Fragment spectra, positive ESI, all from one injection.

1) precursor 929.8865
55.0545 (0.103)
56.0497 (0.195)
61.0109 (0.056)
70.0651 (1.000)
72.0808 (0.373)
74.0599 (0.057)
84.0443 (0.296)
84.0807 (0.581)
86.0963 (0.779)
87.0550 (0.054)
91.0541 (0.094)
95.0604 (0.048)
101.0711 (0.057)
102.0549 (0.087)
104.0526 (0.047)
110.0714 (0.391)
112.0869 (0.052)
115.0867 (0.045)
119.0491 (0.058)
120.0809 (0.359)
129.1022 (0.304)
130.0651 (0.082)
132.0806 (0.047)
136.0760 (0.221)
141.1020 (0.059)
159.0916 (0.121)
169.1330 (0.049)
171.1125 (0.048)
Fragments with one fitting formula: 159.0916 C10H11N2+, 141.1020 C7H13N2O+, 136.0760 C8H10NO+, 130.0651 C9H8N+, 129.1022 C6H13N2O+, 120.0809 C8H10N+, 112.0869 C5H10N3+, 110.0714 C5H8N3+, 102.0549 C4H8NO2+, 101.0711 C4H9N2O+, 91.0541 C7H7+, 87.0550 C3H7N2O+, 86.0963 C5H12N+, 84.0807 C5H10N+, 84.0443 C4H6NO+, 74.0599 C3H8NO+, 72.0808 C4H10N+, 70.0651 C4H8N+, 56.0497 C3H6N+, 55.0545 C4H7+. Often a marker: 136.0760 (tyrosine immonium), 120.0809 (phenylalanine immonium), 110.0714 (histidine immonium); isomers are possible. Formula: undetermined. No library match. RT 5.0 min.

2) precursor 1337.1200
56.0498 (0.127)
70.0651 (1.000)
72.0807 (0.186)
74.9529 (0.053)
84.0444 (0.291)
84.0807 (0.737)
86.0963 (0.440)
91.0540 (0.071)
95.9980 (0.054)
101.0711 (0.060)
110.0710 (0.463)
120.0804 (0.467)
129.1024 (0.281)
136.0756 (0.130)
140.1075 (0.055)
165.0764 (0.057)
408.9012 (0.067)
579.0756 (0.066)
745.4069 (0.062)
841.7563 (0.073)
Fragments with one fitting formula: 140.1075 C8H14NO+, 136.0756 C8H10NO+, 129.1024 C6H13N2O+, 120.0804 C8H10N+, 110.0710 C5H8N3+, 101.0711 C4H9N2O+, 91.0540 C7H7+, 86.0963 C5H12N+, 84.0807 C5H10N+, 84.0444 C4H6NO+, 72.0807 C4H10N+, 70.0651 C4H8N+, 56.0498 C3H6N+. Often a marker: 120.0804 (phenylalanine immonium), 110.0710 (histidine immonium), 86.0963 (leucine or isoleucine immonium); isomers are possible. Formula: undetermined. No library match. RT 5.0 min.

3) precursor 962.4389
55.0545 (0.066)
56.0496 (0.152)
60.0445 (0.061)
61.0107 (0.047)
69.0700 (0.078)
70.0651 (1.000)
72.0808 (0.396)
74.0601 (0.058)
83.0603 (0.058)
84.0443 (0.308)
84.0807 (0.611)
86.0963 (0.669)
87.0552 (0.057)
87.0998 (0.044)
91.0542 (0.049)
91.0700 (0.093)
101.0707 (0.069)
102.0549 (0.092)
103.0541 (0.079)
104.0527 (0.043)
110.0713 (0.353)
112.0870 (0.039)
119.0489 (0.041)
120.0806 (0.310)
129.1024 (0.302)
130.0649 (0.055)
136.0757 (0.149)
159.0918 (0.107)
Fragments with one fitting formula: 159.0918 C10H11N2+, 136.0757 C8H10NO+, 130.0649 C9H8N+, 129.1024 C6H13N2O+, 120.0806 C8H10N+, 110.0713 C5H8N3+, 103.0541 C8H7+, 102.0549 C4H8NO2+, 101.0707 C4H9N2O+, 87.0552 C3H7N2O+, 86.0963 C5H12N+, 84.0807 C5H10N+, 84.0443 C4H6NO+, 83.0603 C4H7N2+, 74.0601 C3H8NO+, 72.0808 C4H10N+, 70.0651 C4H8N+, 69.0700 C5H9+, 60.0445 C2H6NO+, 56.0496 C3H6N+, 55.0545 C4H7+. Often a marker: 120.0806 (phenylalanine immonium), 110.0713 (histidine immonium), 86.0963 (leucine or isoleucine immonium); isomers are possible. Formula: undetermined. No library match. RT 5.1 min.

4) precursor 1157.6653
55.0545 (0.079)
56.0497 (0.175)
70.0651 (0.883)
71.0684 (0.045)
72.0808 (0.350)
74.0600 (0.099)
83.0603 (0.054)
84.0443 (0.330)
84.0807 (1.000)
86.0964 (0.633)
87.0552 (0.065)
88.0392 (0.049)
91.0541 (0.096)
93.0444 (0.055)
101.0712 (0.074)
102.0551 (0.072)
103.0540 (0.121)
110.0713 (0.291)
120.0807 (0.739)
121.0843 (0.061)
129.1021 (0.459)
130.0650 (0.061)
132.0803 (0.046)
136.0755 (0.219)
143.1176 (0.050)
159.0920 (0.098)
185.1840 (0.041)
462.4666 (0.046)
Fragments with one fitting formula: 159.0920 C10H11N2+, 136.0755 C8H10NO+, 130.0650 C9H8N+, 129.1021 C6H13N2O+, 120.0807 C8H10N+, 110.0713 C5H8N3+, 103.0540 C8H7+, 102.0551 C4H8NO2+, 101.0712 C4H9N2O+, 93.0444 C5H5N2+, 91.0541 C7H7+, 87.0552 C3H7N2O+, 86.0964 C5H12N+, 84.0807 C5H10N+, 84.0443 C4H6NO+, 83.0603 C4H7N2+, 74.0600 C3H8NO+, 72.0808 C4H10N+, 70.0651 C4H8N+, 56.0497 C3H6N+, 55.0545 C4H7+. Often a marker: 136.0755 (tyrosine immonium), 120.0807 (phenylalanine immonium), 110.0713 (histidine immonium); isomers are possible. Formula: undetermined. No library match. RT 4.9 min.

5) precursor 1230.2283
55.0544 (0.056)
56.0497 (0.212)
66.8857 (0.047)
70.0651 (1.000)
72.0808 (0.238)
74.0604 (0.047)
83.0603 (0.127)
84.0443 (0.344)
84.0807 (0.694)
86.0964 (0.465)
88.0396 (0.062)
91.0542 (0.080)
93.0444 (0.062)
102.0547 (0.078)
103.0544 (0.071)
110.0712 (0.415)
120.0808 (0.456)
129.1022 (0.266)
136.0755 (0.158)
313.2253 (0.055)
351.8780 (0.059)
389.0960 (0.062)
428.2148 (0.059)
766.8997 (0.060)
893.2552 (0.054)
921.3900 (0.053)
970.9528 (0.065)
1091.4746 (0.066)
Fragments with one fitting formula: 136.0755 C8H10NO+, 129.1022 C6H13N2O+, 120.0808 C8H10N+, 110.0712 C5H8N3+, 103.0544 C8H7+, 102.0547 C4H8NO2+, 93.0444 C5H5N2+, 91.0542 C7H7+, 88.0396 C3H6NO2+, 86.0964 C5H12N+, 84.0807 C5H10N+, 84.0443 C4H6NO+, 83.0603 C4H7N2+, 72.0808 C4H10N+, 70.0651 C4H8N+, 56.0497 C3H6N+, 55.0544 C4H7+. Often a marker: 136.0755 (tyrosine immonium), 120.0808 (phenylalanine immonium), 110.0712 (histidine immonium); isomers are possible. Formula: undetermined. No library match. RT 4.9 min.

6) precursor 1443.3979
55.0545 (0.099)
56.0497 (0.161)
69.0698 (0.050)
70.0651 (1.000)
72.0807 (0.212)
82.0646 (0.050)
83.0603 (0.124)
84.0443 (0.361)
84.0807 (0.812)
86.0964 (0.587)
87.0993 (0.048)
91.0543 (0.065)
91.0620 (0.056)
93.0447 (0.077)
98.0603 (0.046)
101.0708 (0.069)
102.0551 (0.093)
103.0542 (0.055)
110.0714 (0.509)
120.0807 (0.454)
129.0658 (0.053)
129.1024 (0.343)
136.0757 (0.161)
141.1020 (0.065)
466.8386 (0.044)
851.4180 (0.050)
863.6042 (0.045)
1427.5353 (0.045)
Fragments with one fitting formula: 141.1020 C7H13N2O+, 136.0757 C8H10NO+, 129.1024 C6H13N2O+, 129.0658 C5H9N2O2+, 120.0807 C8H10N+, 110.0714 C5H8N3+, 103.0542 C8H7+, 102.0551 C4H8NO2+, 101.0708 C4H9N2O+, 93.0447 C5H5N2+, 91.0543 C7H7+, 86.0964 C5H12N+, 84.0807 C5H10N+, 84.0443 C4H6NO+, 83.0603 C4H7N2+, 82.0646 C5H8N+, 72.0807 C4H10N+, 70.0651 C4H8N+, 56.0497 C3H6N+, 55.0545 C4H7+. Often a marker: 136.0757 (tyrosine immonium), 120.0807 (phenylalanine immonium), 110.0714 (histidine immonium); isomers are possible. Formula: undetermined. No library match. RT 5.0 min.

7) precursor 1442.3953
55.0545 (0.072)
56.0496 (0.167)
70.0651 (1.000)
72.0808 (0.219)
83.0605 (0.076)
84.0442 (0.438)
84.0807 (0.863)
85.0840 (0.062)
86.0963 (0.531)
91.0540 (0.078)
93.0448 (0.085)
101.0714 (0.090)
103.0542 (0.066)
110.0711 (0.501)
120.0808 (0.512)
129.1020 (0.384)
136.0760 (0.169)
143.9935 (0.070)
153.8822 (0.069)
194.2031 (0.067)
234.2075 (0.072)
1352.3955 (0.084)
Fragments with one fitting formula: 136.0760 C8H10NO+, 129.1020 C6H13N2O+, 120.0808 C8H10N+, 110.0711 C5H8N3+, 103.0542 C8H7+, 101.0714 C4H9N2O+, 93.0448 C5H5N2+, 91.0540 C7H7+, 86.0963 C5H12N+, 84.0807 C5H10N+, 84.0442 C4H6NO+, 83.0605 C4H7N2+, 72.0808 C4H10N+, 70.0651 C4H8N+, 56.0496 C3H6N+, 55.0545 C4H7+. Often a marker: 136.0760 (tyrosine immonium), 120.0808 (phenylalanine immonium), 110.0711 (histidine immonium); isomers are possible. Formula: undetermined. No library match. RT 5.1 min.

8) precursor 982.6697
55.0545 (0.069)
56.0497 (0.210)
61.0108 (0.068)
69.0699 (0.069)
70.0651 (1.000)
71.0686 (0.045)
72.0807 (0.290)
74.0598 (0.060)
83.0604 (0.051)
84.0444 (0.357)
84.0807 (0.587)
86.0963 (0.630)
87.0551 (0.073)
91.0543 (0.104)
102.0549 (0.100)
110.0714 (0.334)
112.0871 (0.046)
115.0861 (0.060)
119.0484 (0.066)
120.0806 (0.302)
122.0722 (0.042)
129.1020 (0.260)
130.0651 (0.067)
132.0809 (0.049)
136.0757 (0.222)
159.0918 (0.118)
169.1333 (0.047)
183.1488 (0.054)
Fragments with one fitting formula: 159.0918 C10H11N2+, 136.0757 C8H10NO+, 130.0651 C9H8N+, 129.1020 C6H13N2O+, 120.0806 C8H10N+, 115.0861 C5H11N2O+, 110.0714 C5H8N3+, 102.0549 C4H8NO2+, 91.0543 C7H7+, 87.0551 C3H7N2O+, 86.0963 C5H12N+, 84.0807 C5H10N+, 84.0444 C4H6NO+, 83.0604 C4H7N2+, 74.0598 C3H8NO+, 72.0807 C4H10N+, 70.0651 C4H8N+, 69.0699 C5H9+, 56.0497 C3H6N+, 55.0545 C4H7+. Often a marker: 136.0757 (tyrosine immonium), 120.0806 (phenylalanine immonium), 110.0714 (histidine immonium); isomers are possible. Formula: undetermined. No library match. RT 5.1 min.

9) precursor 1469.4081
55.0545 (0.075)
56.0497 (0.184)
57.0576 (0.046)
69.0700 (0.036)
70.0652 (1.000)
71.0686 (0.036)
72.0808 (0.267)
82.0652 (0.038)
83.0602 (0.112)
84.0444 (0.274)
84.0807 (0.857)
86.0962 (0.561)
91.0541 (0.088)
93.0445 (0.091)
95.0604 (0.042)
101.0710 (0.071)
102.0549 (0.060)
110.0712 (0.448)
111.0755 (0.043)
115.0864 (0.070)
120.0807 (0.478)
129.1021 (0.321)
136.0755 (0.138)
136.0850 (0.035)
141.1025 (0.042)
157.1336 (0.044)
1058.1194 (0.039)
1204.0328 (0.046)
Fragments with one fitting formula: 136.0755 C8H10NO+, 129.1021 C6H13N2O+, 120.0807 C8H10N+, 115.0864 C5H11N2O+, 110.0712 C5H8N3+, 102.0549 C4H8NO2+, 101.0710 C4H9N2O+, 93.0445 C5H5N2+, 91.0541 C7H7+, 86.0962 C5H12N+, 84.0807 C5H10N+, 84.0444 C4H6NO+, 83.0602 C4H7N2+, 72.0808 C4H10N+, 70.0652 C4H8N+, 56.0497 C3H6N+, 55.0545 C4H7+. Often a marker: 120.0807 (phenylalanine immonium), 110.0712 (histidine immonium), 86.0962 (leucine or isoleucine immonium); isomers are possible. Formula: undetermined. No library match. RT 5.0 min.

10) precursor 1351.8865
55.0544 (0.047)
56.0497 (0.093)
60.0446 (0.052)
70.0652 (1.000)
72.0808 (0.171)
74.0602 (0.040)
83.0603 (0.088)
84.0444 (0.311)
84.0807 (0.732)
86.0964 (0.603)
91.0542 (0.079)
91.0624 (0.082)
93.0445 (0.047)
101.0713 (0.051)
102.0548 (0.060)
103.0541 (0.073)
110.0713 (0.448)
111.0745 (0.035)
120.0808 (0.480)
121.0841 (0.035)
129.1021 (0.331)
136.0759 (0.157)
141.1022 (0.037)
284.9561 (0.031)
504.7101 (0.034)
Fragments with one fitting formula: 136.0759 C8H10NO+, 129.1021 C6H13N2O+, 120.0808 C8H10N+, 110.0713 C5H8N3+, 103.0541 C8H7+, 102.0548 C4H8NO2+, 101.0713 C4H9N2O+, 91.0542 C7H7+, 86.0964 C5H12N+, 84.0807 C5H10N+, 84.0444 C4H6NO+, 83.0603 C4H7N2+, 72.0808 C4H10N+, 70.0652 C4H8N+, 60.0446 C2H6NO+, 56.0497 C3H6N+. Often a marker: 136.0759 (tyrosine immonium), 120.0808 (phenylalanine immonium), 110.0713 (histidine immonium); isomers are possible. Formula: undetermined. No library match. RT 5.0 min.

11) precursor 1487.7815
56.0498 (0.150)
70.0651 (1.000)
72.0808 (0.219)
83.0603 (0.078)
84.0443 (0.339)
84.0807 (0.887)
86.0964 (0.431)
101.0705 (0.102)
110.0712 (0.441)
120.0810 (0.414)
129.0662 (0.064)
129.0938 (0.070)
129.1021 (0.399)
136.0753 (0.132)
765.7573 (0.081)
Fragments with one fitting formula: 136.0753 C8H10NO+, 129.1021 C6H13N2O+, 129.0662 C5H9N2O2+, 120.0810 C8H10N+, 110.0712 C5H8N3+, 101.0705 C4H9N2O+, 86.0964 C5H12N+, 84.0807 C5H10N+, 84.0443 C4H6NO+, 83.0603 C4H7N2+, 72.0808 C4H10N+, 70.0651 C4H8N+, 56.0498 C3H6N+. Often a marker: 120.0810 (phenylalanine immonium), 110.0712 (histidine immonium), 86.0964 (leucine or isoleucine immonium); isomers are possible. Formula: undetermined. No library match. RT 5.0 min.

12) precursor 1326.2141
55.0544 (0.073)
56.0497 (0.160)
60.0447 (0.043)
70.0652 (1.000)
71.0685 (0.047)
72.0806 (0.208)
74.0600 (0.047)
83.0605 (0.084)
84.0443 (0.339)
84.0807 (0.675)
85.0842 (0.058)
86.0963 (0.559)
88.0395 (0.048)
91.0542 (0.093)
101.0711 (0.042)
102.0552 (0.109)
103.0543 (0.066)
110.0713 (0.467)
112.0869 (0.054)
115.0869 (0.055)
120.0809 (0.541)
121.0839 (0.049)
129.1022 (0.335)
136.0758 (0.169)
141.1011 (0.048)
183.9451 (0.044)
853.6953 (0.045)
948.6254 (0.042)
Fragments with one fitting formula: 136.0758 C8H10NO+, 129.1022 C6H13N2O+, 120.0809 C8H10N+, 115.0869 C5H11N2O+, 112.0869 C5H10N3+, 110.0713 C5H8N3+, 103.0543 C8H7+, 102.0552 C4H8NO2+, 91.0542 C7H7+, 86.0963 C5H12N+, 84.0807 C5H10N+, 84.0443 C4H6NO+, 83.0605 C4H7N2+, 72.0806 C4H10N+, 70.0652 C4H8N+, 56.0497 C3H6N+, 55.0544 C4H7+. Often a marker: 136.0758 (tyrosine immonium), 120.0809 (phenylalanine immonium), 110.0713 (histidine immonium); isomers are possible. Formula: undetermined. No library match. RT 4.9 min.

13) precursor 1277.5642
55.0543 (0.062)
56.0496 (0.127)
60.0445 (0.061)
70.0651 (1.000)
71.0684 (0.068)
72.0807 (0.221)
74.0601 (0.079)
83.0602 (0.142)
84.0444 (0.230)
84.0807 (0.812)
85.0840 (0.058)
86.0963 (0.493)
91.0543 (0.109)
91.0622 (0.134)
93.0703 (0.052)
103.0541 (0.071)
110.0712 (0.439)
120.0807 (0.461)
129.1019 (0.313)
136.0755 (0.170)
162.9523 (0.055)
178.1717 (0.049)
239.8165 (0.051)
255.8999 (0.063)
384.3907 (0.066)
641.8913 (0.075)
Fragments with one fitting formula: 136.0755 C8H10NO+, 129.1019 C6H13N2O+, 120.0807 C8H10N+, 110.0712 C5H8N3+, 103.0541 C8H7+, 93.0703 C7H9+, 91.0543 C7H7+, 86.0963 C5H12N+, 84.0807 C5H10N+, 84.0444 C4H6NO+, 83.0602 C4H7N2+, 74.0601 C3H8NO+, 72.0807 C4H10N+, 70.0651 C4H8N+, 60.0445 C2H6NO+, 56.0496 C3H6N+, 55.0543 C4H7+. Often a marker: 136.0755 (tyrosine immonium), 120.0807 (phenylalanine immonium), 110.0712 (histidine immonium); isomers are possible. Formula: undetermined. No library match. RT 5.0 min.

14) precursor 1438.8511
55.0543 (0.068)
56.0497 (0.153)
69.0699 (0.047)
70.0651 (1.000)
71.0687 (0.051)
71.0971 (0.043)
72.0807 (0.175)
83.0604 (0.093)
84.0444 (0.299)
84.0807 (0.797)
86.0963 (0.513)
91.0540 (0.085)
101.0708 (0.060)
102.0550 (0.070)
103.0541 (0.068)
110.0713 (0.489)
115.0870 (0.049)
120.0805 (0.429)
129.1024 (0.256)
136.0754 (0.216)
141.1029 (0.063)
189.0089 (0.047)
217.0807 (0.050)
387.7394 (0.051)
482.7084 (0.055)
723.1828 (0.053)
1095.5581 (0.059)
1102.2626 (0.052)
Fragments with one fitting formula: 136.0754 C8H10NO+, 129.1024 C6H13N2O+, 120.0805 C8H10N+, 110.0713 C5H8N3+, 103.0541 C8H7+, 102.0550 C4H8NO2+, 101.0708 C4H9N2O+, 91.0540 C7H7+, 86.0963 C5H12N+, 84.0807 C5H10N+, 84.0444 C4H6NO+, 83.0604 C4H7N2+, 72.0807 C4H10N+, 70.0651 C4H8N+, 56.0497 C3H6N+, 55.0543 C4H7+. Often a marker: 136.0754 (tyrosine immonium), 120.0805 (phenylalanine immonium), 110.0713 (histidine immonium); isomers are possible. Formula: undetermined. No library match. RT 5.0 min.

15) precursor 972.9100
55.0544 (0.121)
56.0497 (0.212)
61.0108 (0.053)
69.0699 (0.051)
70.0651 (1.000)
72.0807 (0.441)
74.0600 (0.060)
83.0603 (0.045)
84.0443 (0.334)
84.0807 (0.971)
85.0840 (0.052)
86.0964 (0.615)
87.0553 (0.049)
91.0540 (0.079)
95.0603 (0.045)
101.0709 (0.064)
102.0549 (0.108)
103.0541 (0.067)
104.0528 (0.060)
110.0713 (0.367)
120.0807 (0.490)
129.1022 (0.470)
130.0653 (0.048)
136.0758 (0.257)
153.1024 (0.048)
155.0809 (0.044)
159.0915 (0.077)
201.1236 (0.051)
Fragments with one fitting formula: 159.0915 C10H11N2+, 136.0758 C8H10NO+, 129.1022 C6H13N2O+, 120.0807 C8H10N+, 110.0713 C5H8N3+, 103.0541 C8H7+, 102.0549 C4H8NO2+, 101.0709 C4H9N2O+, 91.0540 C7H7+, 86.0964 C5H12N+, 84.0807 C5H10N+, 84.0443 C4H6NO+, 74.0600 C3H8NO+, 72.0807 C4H10N+, 70.0651 C4H8N+, 69.0699 C5H9+, 56.0497 C3H6N+, 55.0544 C4H7+. Often a marker: 136.0758 (tyrosine immonium), 120.0807 (phenylalanine immonium), 110.0713 (histidine immonium); isomers are possible. Formula: undetermined. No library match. RT 5.0 min.

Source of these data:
Species: Mus musculus
Acquired on: Q Exactive
Study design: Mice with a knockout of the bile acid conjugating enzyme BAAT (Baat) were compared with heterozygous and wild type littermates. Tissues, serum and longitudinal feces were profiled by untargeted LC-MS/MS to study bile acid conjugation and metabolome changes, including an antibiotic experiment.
Extract: 70% methanol
Material: ileum
Title: BAAT knockout mouse metabolome
Accession: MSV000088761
